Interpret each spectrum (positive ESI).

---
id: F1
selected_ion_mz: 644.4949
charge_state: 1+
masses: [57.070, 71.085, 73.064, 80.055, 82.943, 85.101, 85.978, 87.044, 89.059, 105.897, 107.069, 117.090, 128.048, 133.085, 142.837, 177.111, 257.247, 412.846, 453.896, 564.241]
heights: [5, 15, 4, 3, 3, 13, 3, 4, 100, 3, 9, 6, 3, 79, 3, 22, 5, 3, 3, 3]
assignment: ["C4H9+", "C5H11+", null, null, null, "C6H13+", null, null, "C4H9O2+", null, "C4H11O3+", "C6H13O2+", null, "C6H13O3+", null, "C8H17O4+", null, null, null, null]
ID: Tentatively CCCCCCCCCCCCOCCOCCOCCOCCOCCOCCOCCOCCOCCOCCO or a related isomer (C32H66O11, [M+NH4]+). Confidence 0.51. RT = 604 s.
Structure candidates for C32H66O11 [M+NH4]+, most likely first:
- CCCCCCCCCCCCOCCOCCOCCOCCOCCOCCOCCOCCOCCOCCO, p=51%
- none of these, p=49%

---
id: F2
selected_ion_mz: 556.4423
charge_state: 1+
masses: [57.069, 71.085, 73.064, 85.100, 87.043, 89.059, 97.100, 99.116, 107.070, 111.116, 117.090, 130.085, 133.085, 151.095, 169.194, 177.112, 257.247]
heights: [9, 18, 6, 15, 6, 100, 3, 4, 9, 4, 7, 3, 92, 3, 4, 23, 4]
assignment: ["C4H9+", "C5H11+", "C4H9O+", "C6H13+", "C4H7O2+", "C4H9O2+", null, null, "C4H11O3+", "C8H15+", "C6H13O2+", null, "C6H13O3+", null, null, "C8H17O4+", null]
ID: Tentatively Octaethylene glycol monododecyl ether, CCCCCCCCCCCCOCCOCCOCCOCCOCCOCCOCCOCCO or a related isomer (C28H58O9, [M+NH4]+). Confidence 0.56. RT = 607 s.
Structure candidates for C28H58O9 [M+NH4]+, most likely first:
- Octaethylene glycol monododecyl ether, CCCCCCCCCCCCOCCOCCOCCOCCOCCOCCOCCOCCO, p=56%
- none of these, p=44%

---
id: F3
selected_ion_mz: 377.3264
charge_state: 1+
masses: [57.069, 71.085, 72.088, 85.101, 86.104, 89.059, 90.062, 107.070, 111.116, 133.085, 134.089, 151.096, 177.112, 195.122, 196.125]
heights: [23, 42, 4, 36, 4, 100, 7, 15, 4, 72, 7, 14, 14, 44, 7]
assignment: ["C4H9+", "C5H11+", null, "C6H13+", null, null, null, "C4H11O3+", null, null, null, "C6H15O4+", null, "C8H19O5+", null]
ID: Tentatively 2-[2-[2-(2-tridecoxyethoxy)ethoxy]ethoxy]ethanol, CCCCCCCCCCCCCOCCOCCOCCOCCO or a related isomer (C21H44O5, [M+H]+). Confidence 0.58. RT = 609 s.
Structure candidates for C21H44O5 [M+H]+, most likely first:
- 2-[2-[2-(2-tridecoxyethoxy)ethoxy]ethoxy]ethanol, CCCCCCCCCCCCCOCCOCCOCCOCCO, p=58%
- none of these, p=42%

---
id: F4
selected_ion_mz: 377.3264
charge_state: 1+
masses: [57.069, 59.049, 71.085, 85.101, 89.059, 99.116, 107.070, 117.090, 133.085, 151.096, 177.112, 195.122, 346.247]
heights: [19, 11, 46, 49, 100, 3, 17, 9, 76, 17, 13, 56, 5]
assignment: ["C4H9+", "C3H7O+", "C5H11+", "C6H13+", null, null, "C4H11O3+", "C6H13O2+", null, "C6H15O4+", null, "C8H19O5+", null]
ID: Tentatively 2-[2-[2-(2-tridecoxyethoxy)ethoxy]ethoxy]ethanol, CCCCCCCCCCCCCOCCOCCOCCOCCO or a related isomer (C21H44O5, [M+H]+). Confidence 0.58. RT = 625 s.
Structure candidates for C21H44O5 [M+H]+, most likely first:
- 2-[2-[2-(2-tridecoxyethoxy)ethoxy]ethoxy]ethanol, CCCCCCCCCCCCCOCCOCCOCCOCCO, p=58%
- none of these, p=42%

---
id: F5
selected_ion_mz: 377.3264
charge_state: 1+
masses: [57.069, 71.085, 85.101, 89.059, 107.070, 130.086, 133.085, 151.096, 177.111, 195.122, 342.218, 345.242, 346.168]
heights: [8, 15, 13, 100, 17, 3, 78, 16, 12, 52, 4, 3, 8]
assignment: ["C4H9+", "C5H11+", "C6H13+", null, "C4H11O3+", null, null, "C6H15O4+", null, "C8H19O5+", null, null, null]
ID: Tentatively 2-[2-[2-(2-tridecoxyethoxy)ethoxy]ethoxy]ethanol, CCCCCCCCCCCCCOCCOCCOCCOCCO or a related isomer (C21H44O5, [M+H]+). Confidence 0.57. RT = 629 s.
Structure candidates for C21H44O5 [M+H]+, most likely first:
- 2-[2-[2-(2-tridecoxyethoxy)ethoxy]ethoxy]ethanol, CCCCCCCCCCCCCOCCOCCOCCOCCO, p=57%
- none of these, p=43%

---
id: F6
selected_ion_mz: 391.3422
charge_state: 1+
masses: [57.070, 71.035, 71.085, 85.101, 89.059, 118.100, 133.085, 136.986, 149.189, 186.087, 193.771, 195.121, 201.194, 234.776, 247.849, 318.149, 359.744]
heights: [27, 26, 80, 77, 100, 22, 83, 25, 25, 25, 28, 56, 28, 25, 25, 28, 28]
assignment: ["C4H9+", null, "C5H11+", "C6H13+", null, null, null, null, null, null, null, "C8H19O5+", null, null, null, null, null]
ID: Tentatively 2-[2-[2-(2-tetradecoxyethoxy)ethoxy]ethoxy]ethanol, CCCCCCCCCCCCCCOCCOCCOCCOCCO or a related isomer (C22H46O5, [M+H]+). Confidence 0.58. RT = 640 s.
Structure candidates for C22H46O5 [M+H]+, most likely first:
- 2-[2-[2-(2-tetradecoxyethoxy)ethoxy]ethoxy]ethanol, CCCCCCCCCCCCCCOCCOCCOCCOCCO, p=58%
- none of these, p=42%

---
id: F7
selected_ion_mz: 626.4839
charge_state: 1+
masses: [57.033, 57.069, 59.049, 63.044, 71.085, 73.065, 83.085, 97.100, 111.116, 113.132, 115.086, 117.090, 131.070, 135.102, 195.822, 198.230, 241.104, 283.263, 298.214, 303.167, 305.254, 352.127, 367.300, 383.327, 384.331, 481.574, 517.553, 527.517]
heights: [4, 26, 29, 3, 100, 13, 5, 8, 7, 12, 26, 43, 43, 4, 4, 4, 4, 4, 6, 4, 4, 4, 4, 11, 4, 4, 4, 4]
assignment: ["C3H5O+", "C4H9+", "C3H7O+", null, "C5H11+", "C4H9O+", "C6H11+", "C7H13+", "C8H15+", "C8H17+", null, "C6H13O2+", "C6H11O3+", "C6H15O3+", null, null, null, null, "C20H28NO+", null, null, null, null, null, null, null, null, null]
ID: Likely formula C32H64O10 ([M+NH4]+, ion C32H68NO10+). Confidence 0.74. RT = 658 s

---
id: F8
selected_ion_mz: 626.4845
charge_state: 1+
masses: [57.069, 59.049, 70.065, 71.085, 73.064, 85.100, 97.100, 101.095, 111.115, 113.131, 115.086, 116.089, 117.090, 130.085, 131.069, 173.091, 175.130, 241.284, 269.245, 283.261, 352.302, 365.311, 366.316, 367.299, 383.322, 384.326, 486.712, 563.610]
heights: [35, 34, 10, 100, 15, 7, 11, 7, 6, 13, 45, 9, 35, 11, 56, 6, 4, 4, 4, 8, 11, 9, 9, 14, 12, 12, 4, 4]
assignment: ["C4H9+", "C3H7O+", null, "C5H11+", "C4H9O+", "C6H13+", "C7H13+", "C6H13O+", "C8H15+", "C8H17+", null, null, "C6H13O2+", null, "C6H11O3+", null, null, null, null, null, null, null, null, null, null, null, null, null]
ID: Likely formula C32H64O10 ([M+NH4]+, ion C32H68NO10+). Confidence 0.86. RT = 659 s

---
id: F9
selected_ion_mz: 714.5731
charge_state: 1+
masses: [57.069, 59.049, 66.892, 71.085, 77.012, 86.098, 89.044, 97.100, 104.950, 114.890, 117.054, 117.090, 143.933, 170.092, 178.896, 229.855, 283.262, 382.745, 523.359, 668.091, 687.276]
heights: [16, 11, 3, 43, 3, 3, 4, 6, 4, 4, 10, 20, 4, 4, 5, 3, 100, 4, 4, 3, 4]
assignment: ["C4H9+", "C3H7O+", null, "C5H11+", null, null, null, "C7H13+", null, null, "C5H9O3+", "C6H13O2+", null, null, null, null, "C18H35O2+", null, null, null, null]
ID: Likely formula C37H76O11 ([M+NH4]+, ion C37H80NO11+). Class: Organooxygen compounds. Confidence 0.81. RT = 662 s.
Structure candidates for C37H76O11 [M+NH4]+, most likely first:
- CCCCCCCCCCCCOCC(C)OCC(C)OCC(C)OCC(C)OCC(C)OCCOCCOCCOCCOCCO, p=33%
- CCCCCCCCCCCCCOCC(C)OCC(C)OCC(C)OCC(C)OCCOCCOCCOCCOCCOCCO, p=3%
- none of these, p=64%

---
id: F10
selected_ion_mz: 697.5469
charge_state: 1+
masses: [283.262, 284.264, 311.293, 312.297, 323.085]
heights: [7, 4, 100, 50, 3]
assignment: ["C18H35O2+", null, "C20H39O2+", null, null]
ID: Tentative composition C37H77O11+. This ion alone may not settle the call. Confidence 0.81. RT = 664 s

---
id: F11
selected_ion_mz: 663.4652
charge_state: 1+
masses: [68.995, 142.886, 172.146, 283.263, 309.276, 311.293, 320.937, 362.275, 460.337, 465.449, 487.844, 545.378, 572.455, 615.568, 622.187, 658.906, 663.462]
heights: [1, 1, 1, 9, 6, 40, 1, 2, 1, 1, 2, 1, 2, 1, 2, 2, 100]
assignment: [null, null, null, "C18H35O2+", "C18H38NaO2+", "C20H39O2+", null, null, null, null, null, null, null, null, null, null, "C33H68NaO11+ (precursor)"]
ID: Tentative composition C33H68NaO11+. This ion alone may not settle the call. Confidence 0.70. RT = 690 s

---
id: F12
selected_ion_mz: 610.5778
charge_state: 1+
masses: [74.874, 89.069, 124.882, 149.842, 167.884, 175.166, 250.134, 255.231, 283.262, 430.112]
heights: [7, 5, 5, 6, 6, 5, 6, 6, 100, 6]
assignment: [null, null, null, null, null, null, null, "C16H31O2+", "C18H35O2+", null]
ID: Tentatively bis(2-hexadecanoyloxyethyl)-dimethylazanium, CCCCCCCCCCCCCCCC(=O)OCC[N+](C)(C)CCOC(=O)CCCCCCCCCCCCCCC or a related isomer (C38H76NO4, [M]+). Confidence 0.57. RT = 742 s.
Structure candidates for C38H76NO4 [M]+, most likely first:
- bis(2-hexadecanoyloxyethyl)-dimethylazanium, CCCCCCCCCCCCCCCC(=O)OCC[N+](C)(C)CCOC(=O)CCCCCCCCCCCCCCC, p=57%
- none of these, p=43%

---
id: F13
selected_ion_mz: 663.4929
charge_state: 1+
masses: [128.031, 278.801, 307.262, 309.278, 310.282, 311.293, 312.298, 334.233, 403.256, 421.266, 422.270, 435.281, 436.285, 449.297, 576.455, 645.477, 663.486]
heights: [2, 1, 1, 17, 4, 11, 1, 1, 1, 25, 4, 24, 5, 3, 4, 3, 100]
assignment: ["C3H7NNaO3+", null, "C20H35O2+", "C20H37O2+", null, "C20H39O2+", null, null, "C21H36N2NaO4+", "C21H38N2NaO5+", null, "C22H40N2NaO5+", null, "C23H42N2NaO5+", null, "C36H66N2NaO6+ (H2O lost)", "C36H68N2NaO7+ (precursor)"]
ID: Likely formula C36H68N2O7 ([M+Na]+, ion C36H68N2NaO7+). Class: Carboxylic acids and derivatives. Confidence 0.94. RT = 750 s.
Structure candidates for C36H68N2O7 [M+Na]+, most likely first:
- CC(C)CCCCCCCCCCCC(=O)OC(CCCCCCCCCCC(C)C)CC(=O)NCC(=O)NC(CO)C(=O)O, p=16%
- NAGlySer 15:0/16:0, CCCCCCCCCCCCCCC(=O)OC(CCCCCCCC)CCCCCCC(=O)NCC(=O)NC(CO)C(=O)O, p=5%
- CC(C)CCCCCCCCCCCC(CC(=O)NCC(=O)NC(CO)C(=O)O)OC(=O)CCCCCCCCCCC(C)C (in silico), p=5%
- CCCCCCCCCCCCCC(=O)OC(CCCCCCCC)CCCCCCCC(=O)NCC(=O)NC(CO)C(=O)O, p=5%
- CCCCCCCCCCCCC(=O)OC(CCCCCCCCC)CCCCCCCC(=O)NCC(=O)NC(CO)C(=O)O, p=4%
- none of these, p=65%

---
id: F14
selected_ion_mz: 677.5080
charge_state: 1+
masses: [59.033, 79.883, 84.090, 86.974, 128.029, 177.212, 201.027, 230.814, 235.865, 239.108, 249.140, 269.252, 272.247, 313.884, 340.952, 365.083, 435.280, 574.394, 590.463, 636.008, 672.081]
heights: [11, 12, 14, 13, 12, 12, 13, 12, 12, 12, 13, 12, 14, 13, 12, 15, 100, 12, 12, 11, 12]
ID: Ion formula C37H70N2NaO7+; adduct and structure open. This scan alone may not settle the call. RT = 767 s

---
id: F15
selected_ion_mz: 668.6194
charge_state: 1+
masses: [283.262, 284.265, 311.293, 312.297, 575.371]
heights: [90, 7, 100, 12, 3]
assignment: ["C18H35O2+", null, "C20H39O2+", null, null]
ID: Tentative composition C41H82NO5+. This scan alone may not settle the call. Confidence 0.79. RT = 767 s

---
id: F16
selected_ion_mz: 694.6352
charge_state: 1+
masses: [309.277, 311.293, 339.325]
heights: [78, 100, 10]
assignment: ["C20H37O2+", "C20H39O2+", "C22H43O2+"]
ID: Tentative composition C43H84NO5+. RT = 769 s

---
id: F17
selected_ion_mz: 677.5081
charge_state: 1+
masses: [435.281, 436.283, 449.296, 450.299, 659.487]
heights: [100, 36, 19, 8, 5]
assignment: ["C22H40N2NaO5+", null, "C23H42N2NaO5+", null, null]
ID: Tentatively CC(C)CCCCCCCCCCCC(=O)OC(CCCCCCCCCCCC(C)C)CC(=O)NCC(=O)NC(CO)C(=O)O or a related isomer (C37H70N2O7, [M+Na]+). Confidence 0.51. RT = 777 s.
Structure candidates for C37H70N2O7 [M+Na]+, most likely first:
- CC(C)CCCCCCCCCCCC(=O)OC(CCCCCCCCCCCC(C)C)CC(=O)NCC(=O)NC(CO)C(=O)O, p=35%
- NAGlySer 15:0/17:0, CCCCCCCCCCCCCCC(=O)OC(CCCCCCCC)CCCCCCCC(=O)NCC(=O)NC(CO)C(=O)O, p=6%
- none of these, p=59%

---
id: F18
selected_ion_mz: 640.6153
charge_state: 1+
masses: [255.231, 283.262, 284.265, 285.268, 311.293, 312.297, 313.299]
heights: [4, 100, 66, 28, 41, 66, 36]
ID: Tentative composition C40H80NO4+. What was isolated is the M+2 isotope of that ion. RT = 782 s

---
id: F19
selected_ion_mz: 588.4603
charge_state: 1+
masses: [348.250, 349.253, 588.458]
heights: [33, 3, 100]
assignment: ["C19H35NNaO3+", null, "C34H63NNaO5+ (precursor)"]
ID: Likely formula C34H63NO5 ([M+Na]+, ion C34H63NNaO5+). Class: Carboxylic acids and derivatives. Confidence 0.98. RT = 790 s.
Structure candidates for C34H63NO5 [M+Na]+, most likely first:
- CC(C)CCCCCCCC=CCCC(=O)OC(CCCCCCCCCCCC(C)C)CC(=O)NCC(=O)O, p=30%
- CCCCCC=CCCCCCCCC(=O)OC(CCCCCCCC)CCCCCCCC(=O)NCC(=O)O, p=14%
- 2-[9-[(Z)-tetradec-9-enoyl]oxyoctadecanoylamino]acetic acid, CCCCC=CCCCCCCCC(=O)OC(CCCCCCCCC)CCCCCCCC(=O)NCC(=O)O, p=3%
- none of these, p=53%

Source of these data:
Source given for the study: environmental samples
Instrument: LTQ Orbitrap Elite
Preparation in this study: Water extracted by PPL solid-phase extraction; aerosol collected on quartz fiber filters and extracted; LC-MS/MS in positive mode on LTQ Orbitrap Elite.
Site: Tijuana River
Setting: river water (Tijuana River)
Method: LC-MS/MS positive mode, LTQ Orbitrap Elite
Extract: PPL solid-phase extraction
Material: seawater or river water
Latitude and longitude as deposited: 32.55 N, 117.08 W
Project: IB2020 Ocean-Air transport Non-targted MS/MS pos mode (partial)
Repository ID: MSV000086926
